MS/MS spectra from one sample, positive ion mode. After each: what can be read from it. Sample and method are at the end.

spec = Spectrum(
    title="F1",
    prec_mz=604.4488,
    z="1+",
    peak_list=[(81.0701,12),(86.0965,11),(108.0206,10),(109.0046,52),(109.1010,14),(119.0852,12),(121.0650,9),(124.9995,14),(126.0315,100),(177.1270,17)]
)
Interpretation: Low-mass fragments fit 121.0650 C8H9O+, 119.0852 C9H11+, 109.1010 C8H13+, 86.0965 C5H12N+, 81.0701 C6H9+. Tentative formulas, best first: C36H63NO4P+, score 0.15. Elutes at 372 s.

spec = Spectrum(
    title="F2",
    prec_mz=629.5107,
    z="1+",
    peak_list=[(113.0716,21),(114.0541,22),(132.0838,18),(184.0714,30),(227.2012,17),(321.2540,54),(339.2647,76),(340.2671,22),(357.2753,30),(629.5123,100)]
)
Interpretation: Low-mass fragments fit 114.0541 C5H8NO2+. Elutes at 399 s.

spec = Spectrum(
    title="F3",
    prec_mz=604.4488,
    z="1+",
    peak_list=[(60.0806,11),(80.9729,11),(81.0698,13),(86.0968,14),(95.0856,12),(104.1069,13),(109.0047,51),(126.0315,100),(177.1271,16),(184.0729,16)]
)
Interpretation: Low-mass fragments fit 104.1069 C5H14NO+, 95.0856 C7H11+, 86.0968 C5H12N+, 81.0698 C6H9+, 60.0806 C3H10N+. Tentative formulas, best first: C36H63NO4P+, score 0.18. Elutes at 380 s.

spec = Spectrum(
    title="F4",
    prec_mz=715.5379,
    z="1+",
    peak_list=[(86.0964,9,"C5H12N+"),(532.4699,17,"C34H62NO3+"),(533.4748,6),(656.4637,46,"C36H67NO7P+ (C3H9N lost)"),(657.4667,21),(658.4686,3),(715.5372,100,"C39H76N2O7P+ (precursor)")]
)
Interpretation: Tentatively the lipid SM 34:2;O4 (C39H77N2O8P, [M+H-H2O]+). Elutes at 364 s.

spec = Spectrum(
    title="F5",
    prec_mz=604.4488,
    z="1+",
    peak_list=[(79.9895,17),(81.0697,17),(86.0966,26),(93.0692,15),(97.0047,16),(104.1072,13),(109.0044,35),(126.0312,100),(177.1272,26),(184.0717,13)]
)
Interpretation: Low-mass fragments fit 104.1072 C5H14NO+, 93.0692 C7H9+, 86.0966 C5H12N+, 81.0697 C6H9+. Elutes at 382 s.

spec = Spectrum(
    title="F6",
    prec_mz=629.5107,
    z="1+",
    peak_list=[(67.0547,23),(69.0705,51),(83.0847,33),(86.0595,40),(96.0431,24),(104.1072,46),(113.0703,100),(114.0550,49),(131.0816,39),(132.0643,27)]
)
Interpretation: Low-mass fragments fit 132.0643 C5H10NO3+, 114.0550 C5H8NO2+, 113.0703 C5H9N2O+, 104.1072 C5H14NO+, 86.0595 C4H8NO+, 83.0847 C6H11+, 69.0705 C5H9+, 67.0547 C5H7+. Often a marker: 104.1072 (choline); isomers are possible. Elutes at 399 s.

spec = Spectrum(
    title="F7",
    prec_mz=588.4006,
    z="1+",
    peak_list=[(57.0700,7,"C4H9+"),(85.1007,14,"C6H13+"),(86.0960,25,"C5H12N+"),(95.0846,8,"C7H11+"),(104.1064,100,"C5H14NO+"),(105.1100,10),(146.9816,46,"C2H5NaO4P+"),(383.3504,20,"C24H47O3+"),(529.3267,26,"C26H51NaO7P+ (C3H9N lost)"),(530.3276,9)]
)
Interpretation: Tentatively the lipid LPC 21:0 (C29H60NO7P, [M+Na]+). Elutes at 393 s.

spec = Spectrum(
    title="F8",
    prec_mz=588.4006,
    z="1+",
    peak_list=[(60.0810,9,"C3H10N+"),(71.0858,18,"C5H11+"),(86.0966,44,"C5H12N+"),(87.0985,9),(104.1076,100,"C5H14NO+"),(146.9812,41,"C2H5NaO4P+"),(383.3505,13,"C24H47O3+"),(529.3271,26,"C26H51NaO7P+ (C3H9N lost)"),(530.3322,8),(531.3351,8)]
)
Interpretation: Tentatively the lipid LPC 21:0 (C29H60NO7P, [M+Na]+). Elutes at 395 s.

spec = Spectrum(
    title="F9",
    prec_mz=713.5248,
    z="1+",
    peak_list=[(86.0964,11,"C5H12N+"),(184.0731,17),(530.4553,26),(531.4582,10),(654.4472,64,"C34H66NNaO7P+ (C3H9N lost)"),(655.4495,29),(656.4548,7),(713.5212,100,"C37H75N2NaO7P+ (precursor)")]
)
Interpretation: Tentatively the lipid SM 32:1;O3 (C37H75N2O7P, [M+Na]+). This scan alone may not settle the call. Elutes at 410 s.

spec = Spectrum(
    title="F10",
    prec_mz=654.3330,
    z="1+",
    peak_list=[(57.0702,47,"C4H9+"),(86.0968,17),(184.0730,26),(337.0233,64),(393.0859,68,"C15H23O8P2+"),(394.0895,17),(525.1801,96,"C25H35O8P2+"),(526.1817,19),(581.2438,100,"C29H43O8P2+ (C4H11N lost)"),(582.2442,49)]
)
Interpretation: Best ion formula, uncertain: C33H54NO8P2+. Elutes at 426 s.

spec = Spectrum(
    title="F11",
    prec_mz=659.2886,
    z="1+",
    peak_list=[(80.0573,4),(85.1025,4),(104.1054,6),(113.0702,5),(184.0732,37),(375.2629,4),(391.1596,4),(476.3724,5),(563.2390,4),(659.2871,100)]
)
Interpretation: Low-mass fragments fit 113.0702 C5H9N2O+. Elutes at 425 s.

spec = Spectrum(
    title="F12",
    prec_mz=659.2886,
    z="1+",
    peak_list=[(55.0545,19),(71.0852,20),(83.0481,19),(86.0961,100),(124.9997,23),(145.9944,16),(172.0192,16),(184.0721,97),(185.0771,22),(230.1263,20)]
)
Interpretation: Low-mass fragments fit 86.0961 C5H12N+, 71.0852 C5H11+, 55.0545 C4H7+. Elutes at 424 s.

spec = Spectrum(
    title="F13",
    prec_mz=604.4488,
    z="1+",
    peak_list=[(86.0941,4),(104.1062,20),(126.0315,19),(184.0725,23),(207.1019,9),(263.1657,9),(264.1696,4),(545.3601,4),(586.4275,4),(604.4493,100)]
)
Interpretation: Low-mass fragments fit 104.1062 C5H14NO+. Often a marker: 104.1062 (choline); isomers are possible. Elutes at 382 s.

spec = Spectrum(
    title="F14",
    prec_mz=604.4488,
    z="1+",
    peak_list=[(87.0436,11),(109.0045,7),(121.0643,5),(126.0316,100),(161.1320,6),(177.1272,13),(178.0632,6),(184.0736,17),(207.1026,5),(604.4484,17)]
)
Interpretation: Low-mass fragments fit 161.1320 C12H17+, 87.0436 C4H7O2+. Tentative formulas, best first: C36H63NO4P+, score 0.37. Elutes at 368 s.

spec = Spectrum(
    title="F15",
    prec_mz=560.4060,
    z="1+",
    peak_list=[(86.0969,14,"C5H12N+"),(104.1070,94,"C5H14NO+"),(105.1100,10),(146.9808,5,"C2H5NaO4P+"),(501.3319,100,"C25H51NaO6P+ (C3H9N lost)"),(502.3350,33),(503.3362,6),(560.4054,95,"C28H60NNaO6P+ (precursor)")]
)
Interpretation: Probably LPC O-20:0, C28H60NO6P, as [M+Na]+. Elutes at 370 s.

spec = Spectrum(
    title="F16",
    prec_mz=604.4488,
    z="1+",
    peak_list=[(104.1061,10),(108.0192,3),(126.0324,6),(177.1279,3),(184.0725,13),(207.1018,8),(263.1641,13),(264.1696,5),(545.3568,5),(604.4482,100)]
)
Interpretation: Low-mass fragments fit 104.1061 C5H14NO+. Often a marker: 104.1061 (choline); isomers are possible. Elutes at 380 s.

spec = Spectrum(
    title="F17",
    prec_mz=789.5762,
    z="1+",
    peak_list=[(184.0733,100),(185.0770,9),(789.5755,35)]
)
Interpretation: Best ion formula, uncertain: C42H82N2O9P+. Elutes at 417 s.

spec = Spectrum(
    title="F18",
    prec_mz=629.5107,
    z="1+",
    peak_list=[(55.0544,51,"C4H7+"),(56.0497,52,"C3H6N+"),(69.0700,58,"C5H9+"),(70.0652,46,"C4H8N+"),(74.0600,31,"C3H8NO+"),(86.0597,100,"C4H8NO+"),(102.0550,28,"C4H8NO2+"),(113.0702,98,"C5H9N2O+"),(114.0550,52,"C5H8NO2+"),(131.0816,38,"C5H11N2O2+")]
)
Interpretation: Best ion formula, uncertain: C35H69N2O7+. This scan alone may not settle the call. Elutes at 393 s.

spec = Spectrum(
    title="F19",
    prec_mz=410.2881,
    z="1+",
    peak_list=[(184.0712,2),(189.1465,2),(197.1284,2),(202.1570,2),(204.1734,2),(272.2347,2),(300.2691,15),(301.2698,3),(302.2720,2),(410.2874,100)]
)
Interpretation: Unassigned. Elutes at 365 s.

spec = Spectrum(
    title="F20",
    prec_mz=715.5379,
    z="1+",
    peak_list=[(86.0965,25,"C5H12N+"),(104.1060,5,"C5H14NO+"),(146.9820,8),(184.0731,27),(510.4861,4,"C32H64NO3+"),(532.4702,100,"C34H62NO3+"),(533.4739,50),(534.4769,12),(656.4603,13,"C36H67NO7P+ (C3H9N lost)"),(657.4659,6)]
)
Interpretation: Tentatively the lipid SM 34:2;O4 (C39H77N2O8P, [M+H-H2O]+). Elutes at 376 s.

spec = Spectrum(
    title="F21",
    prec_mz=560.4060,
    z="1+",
    peak_list=[(86.0966,41,"C5H12N+"),(104.1068,100,"C5H14NO+"),(105.1102,10),(146.9821,14,"C2H5NaO4P+"),(184.0716,4),(501.3318,29,"C25H51NaO6P+ (C3H9N lost)"),(502.3348,11)]
)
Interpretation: Probably LPC O-20:0, C28H60NO6P, as [M+Na]+. Elutes at 371 s.

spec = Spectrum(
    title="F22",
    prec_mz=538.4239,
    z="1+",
    peak_list=[(86.0963,5,"C5H12N+"),(104.1068,100,"C5H14NO+"),(105.1102,8),(133.0847,5),(184.0729,12),(538.4229,69,"C28H61NO6P+ (precursor)")]
)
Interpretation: Likely formula C28H60NO6P ([M+H]+, ion C28H61NO6P+). Class: Glycerophospholipids. Elutes at 382 s.

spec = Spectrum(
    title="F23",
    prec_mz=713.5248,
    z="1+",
    peak_list=[(86.0966,10,"C5H12N+"),(184.0731,22),(185.0753,3),(530.4540,34),(531.4595,9),(654.4474,71,"C34H66NNaO7P+ (C3H9N lost)"),(655.4504,34),(656.4561,6),(713.5216,100,"C37H75N2NaO7P+ (precursor)")]
)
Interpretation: Tentatively the lipid SM 32:1;O3 (C37H75N2O7P, [M+Na]+). This scan alone may not settle the call. Elutes at 409 s.

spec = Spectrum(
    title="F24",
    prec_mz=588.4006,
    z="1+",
    peak_list=[(55.0541,20,"C4H7+"),(57.0331,20,"C3H5O+"),(57.0702,36,"C4H9+"),(60.0808,18,"C3H10N+"),(69.0697,14,"C5H9+"),(71.0725,21),(71.0843,22,"C5H11+"),(86.0962,78,"C5H12N+"),(104.1066,100,"C5H14NO+"),(124.9998,11)]
)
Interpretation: Tentatively the lipid LPC 21:0 (C29H60NO7P, [M+Na]+). Elutes at 393 s.

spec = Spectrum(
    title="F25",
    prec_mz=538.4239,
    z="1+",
    peak_list=[(57.0698,5,"C4H9+"),(60.0808,9,"C3H10N+"),(71.0851,4,"C5H11+"),(86.0964,26,"C5H12N+"),(104.1069,100,"C5H14NO+"),(105.1101,12),(124.9997,20,"C2H6O4P+"),(166.0631,5,"C5H13NO3P+"),(184.0730,26)]
)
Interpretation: Likely formula C28H60NO6P ([M+H]+, ion C28H61NO6P+). Class: Glycerophospholipids. Elutes at 386 s.

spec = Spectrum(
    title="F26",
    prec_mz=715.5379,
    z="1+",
    peak_list=[(57.0690,16,"C4H9+"),(60.0806,9,"C3H10N+"),(71.0723,18),(79.0535,7,"C6H7+"),(83.0844,8,"C6H11+"),(86.0964,100,"C5H12N+"),(124.9999,10,"C2H6O4P+"),(146.9817,25),(184.0736,31),(532.4673,8)]
)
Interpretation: Best ion formula, uncertain: C39H76N2O7P+. This scan alone may not settle the call. Elutes at 381 s.

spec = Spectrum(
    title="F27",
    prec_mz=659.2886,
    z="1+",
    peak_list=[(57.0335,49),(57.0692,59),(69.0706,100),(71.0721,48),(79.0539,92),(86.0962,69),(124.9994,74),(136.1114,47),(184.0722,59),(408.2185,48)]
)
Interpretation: Low-mass fragments fit 136.1114 C9H14N+, 86.0962 C5H12N+, 79.0539 C6H7+, 57.0692 C4H9+, 57.0335 C3H5O+. Elutes at 425 s.

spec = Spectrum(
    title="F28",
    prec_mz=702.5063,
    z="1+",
    peak_list=[(55.0546,12,"C4H7+"),(57.0335,29,"C3H5O+"),(57.0698,100,"C4H9+"),(71.0851,63,"C5H11+"),(85.1004,20,"C6H13+"),(86.0964,94,"C5H12N+"),(104.1065,14,"C5H14NO+"),(124.9996,15,"C2H6O4P+"),(146.9818,41),(184.0726,66)]
)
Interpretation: Probably PC 30:2, C38H72NO8P, as [M+H]+. This scan alone may not settle the call. Elutes at 389 s.

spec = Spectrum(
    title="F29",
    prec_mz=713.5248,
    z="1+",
    peak_list=[(86.0963,29,"C5H12N+"),(184.0736,51),(530.4542,38),(531.4592,18),(532.4628,5),(654.4456,61,"C34H66NNaO7P+ (C3H9N lost)"),(655.4508,38),(656.4554,15),(657.4443,11),(713.5213,100,"C37H75N2NaO7P+ (precursor)")]
)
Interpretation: Tentatively the lipid SM 32:1;O3 (C37H75N2O7P, [M+Na]+). This scan alone may not settle the call. Elutes at 419 s.

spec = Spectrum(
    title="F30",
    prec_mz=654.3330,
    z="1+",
    peak_list=[(184.0721,7),(525.1812,5,"C25H35O8P2+"),(581.2421,31,"C29H43O8P2+ (C4H11N lost)"),(582.2448,10),(637.3054,100,"C33H51O8P2+ (NH3 lost)"),(638.3080,60,"C33H52O8P2+•"),(639.3098,10)]
)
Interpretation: Likely formula C33H50O8P2 ([M+NH4]+, ion C33H54NO8P2+). This scan alone may not settle the call. Elutes at 426 s.
Possible structures for C33H50O8P2 [M+NH4]+ (probability): 0.29 CC(C)(C)c1ccc(OP2(=O)OCC3(CO2)COP(=O)(Oc2ccc(C(C)(C)C)cc2C(C)(C)C)OC3)c(C(C)(C)C)c1; 0.71 something else

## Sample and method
Sample origin: Tunicata
MS platform: 6545 Q-TOF LC/MS
Preparation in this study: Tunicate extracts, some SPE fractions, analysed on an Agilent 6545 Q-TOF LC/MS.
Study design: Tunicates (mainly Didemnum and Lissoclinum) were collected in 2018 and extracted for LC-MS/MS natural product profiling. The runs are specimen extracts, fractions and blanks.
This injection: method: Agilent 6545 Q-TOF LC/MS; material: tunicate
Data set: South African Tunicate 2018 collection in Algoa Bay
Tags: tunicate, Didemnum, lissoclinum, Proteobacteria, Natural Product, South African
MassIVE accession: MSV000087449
